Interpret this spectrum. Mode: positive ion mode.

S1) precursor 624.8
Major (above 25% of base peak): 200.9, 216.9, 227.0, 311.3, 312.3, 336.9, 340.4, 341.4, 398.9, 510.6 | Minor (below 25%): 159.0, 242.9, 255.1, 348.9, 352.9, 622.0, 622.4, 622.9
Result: Likely inorganic or metal-containing ion. Estimated probability 0.65. Retention 10.9 min.

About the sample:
Sample origin: Homo sapiens
MS platform: maXis
Sample metadata: clinical group: cystic fibrosis; method: maXis qTOF, positive mode; material: sputum; extract: ethyl acetate then methanol
Study: 4y longitudinal
Tags: cystic fibrosis, sputum
